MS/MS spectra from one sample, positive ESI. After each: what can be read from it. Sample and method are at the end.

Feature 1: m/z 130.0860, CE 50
[56.050,14%] <C3H6N+ (loss of C3H6O2)>, [57.070,12%] <C4H9+ (loss of C2H3NO2)>, [58.936,8%], [84.044,100%] <C4H6NO+ (loss of C2H6O)>, [84.081,75%] <C5H10N+ (loss of CH2O2)>, [130.087,20%] <C6H12NO2+ precursor>
-> Tentatively Pipecolic acid, O=C(O)C1CCCCN1 (C6H11NO2, [M+H]+). Likely class: Carboxylic acids and derivatives. (p = 0.69) The spectrum may be mixed. tR 7.9 min.
Candidates for C6H11NO2 [M+H]+, with the chance of each: Pipecolic acid, O=C(O)C1CCCCN1 (0.69) | other (0.31)

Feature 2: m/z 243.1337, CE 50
[84.081,96%] <C5H10N+ (loss of C6H9NO4)>, [98.060,100%] <C5H8NO+ (loss of C6H11NO3)>, [98.096,97%] <C6H12N+ (loss of C5H7NO4)>, [201.759,68%]
-> Ion formula probably C11H19N2O4+. (p = 0.76) The spectrum may be mixed. tR 7.9 min.

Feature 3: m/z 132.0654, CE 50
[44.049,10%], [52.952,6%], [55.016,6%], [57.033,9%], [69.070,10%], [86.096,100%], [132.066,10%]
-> Unassigned. The spectrum may be mixed. tR 8.0 min.

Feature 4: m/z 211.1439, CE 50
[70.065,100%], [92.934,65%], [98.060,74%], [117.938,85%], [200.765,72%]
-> C11H19N2O2+; most likely C11H18N2O2 as [M+H]+. No structure assigned. Much of the strong signal is not assigned to this ion. The spectrum may be mixed. tR 8.0 min.

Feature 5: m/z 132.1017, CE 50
[63.023,14%] <C5H3+ (loss of CH11NO2)>, [81.905,10%], [81.960,12%], [86.096,100%] <C5H12N+ (loss of CH2O2)>
-> C6H14NO2+; most likely C6H13NO2 as [M+H]+. No structure assigned. Likely class: Carboxylic acids and derivatives. (p = 0.83). tR 8.0 min.
Candidates for C6H13NO2 [M+H]+, with the chance of each: Isoleucine, CCC(C)C(N)C(=O)O (0.26) | Leucine, CC(C)CC(N)C(=O)O (0.04) | other (0.70)

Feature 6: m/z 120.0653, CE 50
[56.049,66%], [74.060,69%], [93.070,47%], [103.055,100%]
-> Ion formula C4H10NO3+; adduct and structure open. tR 8.0 min.

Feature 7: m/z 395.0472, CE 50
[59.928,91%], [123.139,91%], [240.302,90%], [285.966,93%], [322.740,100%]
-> Reads as inorganic or metal-containing ion. (p = 0.65). tR 8.0 min.

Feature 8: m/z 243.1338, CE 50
[69.075,73%], [84.045,91%] <C4H6NO+ (loss of C7H13NO3)>, [84.081,78%] <C5H10N+ (loss of C6H9NO4)>, [86.096,100%] <C5H12N+ (loss of C6H7NO4)>
-> C11H19N2O4+; most likely C11H18N2O4 as [M+H]+. No structure assigned. Likely class: Carboxylic acids and derivatives. (p = 0.73). tR 8.0 min.
Candidates, with the chance of each: Glu-Leu, CC(C)CC(NC(=O)C(N)CCC(=O)O)C(=O)O as [M+H-H2O]+ (0.09) | Pyroglutamylleucine, CC(C)CC(NC(=O)C1CCC(=O)N1)C(=O)O as [M+H]+ (0.03) | other (0.88)

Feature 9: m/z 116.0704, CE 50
[70.065,100%] <C4H8N+ (loss of CH2O2)>, [94.010,5%], [99.963,5%], [116.070,26%] <C5H10NO2+ precursor>
-> C5H10NO2+; most likely C5H9NO2 as [M+H]+. No structure assigned. Likely class: Carboxylic acids and derivatives. (p = 0.81). tR 8.0 min.
Candidates for C5H9NO2 [M+H]+, with the chance of each: Proline, O=C(O)C1CCCN1 (0.26) | Allylglycine, C=CCC(N)C(=O)O (0.03) | other (0.71)

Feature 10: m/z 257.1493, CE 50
[70.065,90%] <C4H8N+ (loss of C8H13NO4)>, [98.060,100%] <C5H8NO+ (loss of C7H13NO3)>, [98.096,54%] <C6H12N+ (loss of C6H9NO4)>, [112.076,44%] <C6H10NO+ (loss of C6H11NO3)>, [253.287,35%]
-> Ion formula probably C12H21N2O4+. Likely class: Carboxylic acids and derivatives. (p = 0.64). tR 8.0 min.

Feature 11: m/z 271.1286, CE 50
[61.970,38%], [70.065,100%] <C4H8N+>, [81.874,37%], [112.076,47%] <C6H10NO+ (loss of C6H9NO4)>, [122.135,37%], [193.110,41%] <C11H15NO2+•>
-> Ion formula probably C12H19N2O5+. A better scan would help confirm this. (p = 0.88) The spectrum may be mixed. tR 8.0 min.

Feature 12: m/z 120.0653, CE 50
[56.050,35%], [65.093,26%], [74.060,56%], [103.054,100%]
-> C4H10NO3+; most likely C4H9NO3 as [M+H]+. No structure assigned. tR 8.1 min.

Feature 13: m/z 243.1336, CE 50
[84.045,65%] <C4H6NO+ (loss of C7H13NO3)>, [86.096,100%] <C5H12N+ (loss of C6H7NO4)>, [98.060,48%] <C5H8NO+ (loss of C6H11NO3)>, [115.064,30%], [185.193,37%]
-> Ion formula probably C11H19N2O4+. Likely class: Carboxylic acids and derivatives. (p = 0.88). tR 8.1 min.

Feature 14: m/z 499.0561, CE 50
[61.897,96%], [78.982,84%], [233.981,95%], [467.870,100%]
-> Reads as inorganic or metal-containing ion. (p = 0.65). tR 8.1 min.

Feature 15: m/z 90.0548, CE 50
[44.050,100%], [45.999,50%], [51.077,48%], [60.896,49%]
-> C3H8NO2+; most likely C3H7NO2 as [M+H]+. No structure assigned. Much of the strong signal is not assigned to this ion. tR 8.1 min.

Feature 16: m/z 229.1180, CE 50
[56.952,14%], [57.087,13%], [70.065,100%] <C4H8N+ (loss of C6H9NO4)>, [221.934,18%]
-> Ion formula probably C10H17N2O4+. (p = 0.64) The spectrum may be mixed. tR 8.1 min.

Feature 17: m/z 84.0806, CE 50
[56.050,43%] <C3H6N+ (loss of C2H4)>, [69.066,14%], [84.081,100%] <C5H10N+ precursor>
-> C5H10N+; most likely C5H9N as [M+H]+. No structure assigned. A better scan would help confirm this. (p = 0.78). tR 8.1 min.
Candidates for C5H9N [M+H]+, with the chance of each: Pentanenitrile, CCCCC#N (0.13) | other (0.87)

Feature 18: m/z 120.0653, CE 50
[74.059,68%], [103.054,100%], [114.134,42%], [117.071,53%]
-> C4H10NO3+; most likely C4H9NO3 as [M+H]+. No structure assigned. tR 8.2 min.

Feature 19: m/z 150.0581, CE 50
[56.049,100%] <C3H6N+ (loss of C2H6O2S)>, [60.987,39%], [61.011,57%] <C2H5S+ (loss of C3H7NO2)>, [123.879,41%], [132.025,41%]
-> C5H12NO2S+; most likely C5H11NO2S as [M+H]+. No structure assigned. (p = 0.83). tR 8.2 min.
Candidates for C5H11NO2S [M+H]+, with the chance of each: Methionine, CSCCC(N)C(=O)O (0.32) | 1-aci-nitro-omega-(methylsulfanyl)alkane, CSCCCC=[N+]([O-])O (0.04) | other (0.64)

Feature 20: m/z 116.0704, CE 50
[70.065,100%] <C4H8N+ (loss of CH2O2)>, [116.070,21%] <C5H10NO2+ precursor>
-> C5H10NO2+; most likely C5H9NO2 as [M+H]+. No structure assigned. Likely class: Carboxylic acids and derivatives. (p = 0.73). tR 8.2 min.
Candidates for C5H9NO2 [M+H]+, with the chance of each: Proline, O=C(O)C1CCCN1 (0.26) | other (0.74)

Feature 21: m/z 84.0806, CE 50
[56.049,38%] <C3H6N+ (loss of C2H4)>, [63.067,11%], [84.081,100%] <C5H10N+ precursor>
-> Ion formula C5H10N+; adduct and structure open. A better scan would help confirm this. (p = 0.98). tR 8.2 min.
Candidates, with the chance of each: Prolinol, OCC1CCCN1 as [M+H-H2O]+ (0.24) | piperidin-3-ol, OC1CCCNC1 as [M+H-H2O]+ (0.09) | Tetrahydropyridine, C1=CNCCC1 as [M+H]+ (0.04) | other (0.63)

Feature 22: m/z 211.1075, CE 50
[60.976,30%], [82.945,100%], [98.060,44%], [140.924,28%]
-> Ion formula probably C10H15N2O3+. A better scan would help confirm this. Much of the strong signal is not assigned to this ion. The spectrum may be mixed. tR 8.2 min.

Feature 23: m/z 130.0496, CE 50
[64.955,14%], [68.984,14%], [84.044,100%] <C4H6NO+ (loss of CH2O2)>, [130.050,21%] <C5H8NO3+ precursor>
-> C5H8NO3+; most likely C5H7NO3 as [M+H]+. No structure assigned. (p = 0.73). tR 8.2 min.
Candidates for C5H7NO3 [M+H]+, with the chance of each: Pyroglutamic acid, O=C1CCC(C(=O)O)N1 (0.11) | other (0.89)

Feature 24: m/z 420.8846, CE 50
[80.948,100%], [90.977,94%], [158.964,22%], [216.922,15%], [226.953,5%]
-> Reads as inorganic or metal-containing ion. (p = 0.80). tR 8.2 min.

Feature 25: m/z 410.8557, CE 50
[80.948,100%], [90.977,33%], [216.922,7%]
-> Reads as inorganic or metal-containing ion. (p = 0.80). tR 8.2 min.

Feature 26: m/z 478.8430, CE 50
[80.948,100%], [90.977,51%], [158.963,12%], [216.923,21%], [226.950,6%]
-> Reads as inorganic or metal-containing ion. (p = 0.80). tR 8.2 min.

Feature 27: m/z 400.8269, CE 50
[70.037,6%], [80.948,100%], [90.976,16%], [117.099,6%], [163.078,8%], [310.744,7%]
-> Reads as inorganic or metal-containing ion. (p = 0.65). tR 8.2 min.

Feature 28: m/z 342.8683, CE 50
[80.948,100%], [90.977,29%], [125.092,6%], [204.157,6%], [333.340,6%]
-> Reads as inorganic or metal-containing ion. (p = 0.65). tR 8.2 min.

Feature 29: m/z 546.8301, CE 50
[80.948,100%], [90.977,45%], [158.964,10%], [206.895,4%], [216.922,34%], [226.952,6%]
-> Reads as inorganic or metal-containing ion. (p = 0.80). tR 8.2 min.

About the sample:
Acquired on: Thermo Orbitrap Exploris 240
Sample: run type: blank; material: Bacterial cells
Project: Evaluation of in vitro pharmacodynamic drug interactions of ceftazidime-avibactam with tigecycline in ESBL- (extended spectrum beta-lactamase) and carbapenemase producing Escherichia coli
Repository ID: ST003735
